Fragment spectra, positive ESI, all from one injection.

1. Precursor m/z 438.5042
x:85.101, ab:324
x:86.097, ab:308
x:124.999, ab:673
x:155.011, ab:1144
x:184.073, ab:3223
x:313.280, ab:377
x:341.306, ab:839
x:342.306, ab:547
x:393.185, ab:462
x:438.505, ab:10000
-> Low-mass fragments fit 86.097 C5H12N+, 85.101 C6H13+. RT = 7.7 min

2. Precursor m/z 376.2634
x:86.060, ab:1282, ann:C4H8NO+
x:117.070, ab:1986, ann:C9H9+
x:119.085, ab:7695, ann:C9H11+
x:120.088, ab:508
x:131.084, ab:1575
x:145.101, ab:10000, ann:C11H13+
x:146.104, ab:965
x:159.116, ab:5498, ann:C12H15+
x:160.120, ab:690
x:171.117, ab:453, ann:C13H15+
x:376.265, ab:1223, ann:C26H34NO+ (precursor)
-> Likely formula C26H33NO ([M+H]+, ion C26H34NO+). RT = 7.5 min

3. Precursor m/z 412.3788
x:311.294, ab:10000, ann:C20H39O2+ (C5H11NO lost)
x:312.296, ab:1951
x:412.380, ab:1398, ann:C25H50NO3+ (precursor)
-> Tentative composition C25H50NO3+. RT = 7.8 min.
Candidates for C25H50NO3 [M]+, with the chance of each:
2-(4-methylmorpholin-4-ium-4-yl)ethyl octadecanoate, CCCCCCCCCCCCCCCCCC(=O)OCC[N+]1(C)CCOCC1 (0.24)
other (0.76)

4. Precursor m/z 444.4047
x:311.294, ab:10000, ann:C20H39O2+ (C6H15NO2 lost)
x:312.296, ab:2301
x:444.406, ab:1317, ann:C26H54NO4+ (precursor)
-> Tentative composition C26H54NO4+. RT = 7.8 min.
Candidates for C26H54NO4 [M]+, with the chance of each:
CCCCCCCCCCCCCCCCCC(=O)OCC[N+](C)(C)CCOCCO (in silico) (0.11)
other (0.89)

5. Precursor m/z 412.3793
x:311.294, ab:10000, ann:C20H39O2+ (C5H11NO lost)
x:312.297, ab:2131
x:412.378, ab:1176, ann:C25H50NO3+ (precursor)
-> Tentative composition C25H50NO3+. RT = 7.9 min.
Candidates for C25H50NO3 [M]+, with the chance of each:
2-(4-methylmorpholin-4-ium-4-yl)ethyl octadecanoate, CCCCCCCCCCCCCCCCCC(=O)OCC[N+]1(C)CCOCC1 (0.24)
other (0.76)

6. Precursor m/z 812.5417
x:86.097, ab:432, ann:C5H12N+
x:146.982, ab:529, ann:C2H5NaO4P+
x:184.072, ab:10000
x:185.075, ab:470
x:629.475, ab:4553
x:630.479, ab:1873
x:631.485, ab:414
x:753.468, ab:4312, ann:C39H71NaO10P+ (C3H9N lost)
x:754.473, ab:1915
x:755.471, ab:559
x:812.542, ab:4592, ann:C42H80NNaO10P+ (precursor)
-> Tentative composition C42H80NNaO10P+. RT = 8.3 min

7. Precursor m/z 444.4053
x:85.028, ab:493, ann:C4H5O2+
x:86.097, ab:557, ann:C5H12N+
x:184.072, ab:1575
x:311.297, ab:759
x:325.311, ab:10000, ann:C21H41O2+ (C5H13NO2 lost)
x:326.312, ab:2542
x:442.389, ab:616
x:444.404, ab:1165, ann:C26H54NO4+ (precursor)
-> Tentative composition C26H54NO4+. RT = 7.8 min

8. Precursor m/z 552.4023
x:104.107, ab:1559, ann:C5H14NO+
x:124.999, ab:868, ann:C2H6O4P+
x:184.073, ab:10000
x:185.074, ab:457
x:369.339, ab:786
x:552.402, ab:2742, ann:C28H59NO7P+ (precursor)
-> Likely formula C28H58NO7P ([M+H]+, ion C28H59NO7P+). RT = 7.7 min

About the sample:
Sample origin: Mus musculus
Instrument: impact
Preparation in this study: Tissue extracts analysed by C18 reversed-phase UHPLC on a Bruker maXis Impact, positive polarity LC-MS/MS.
Run details: treatment: Trichomonas colonization; method: C18 RP-UHPLC positive maXis Impact; material: uterus
MassIVE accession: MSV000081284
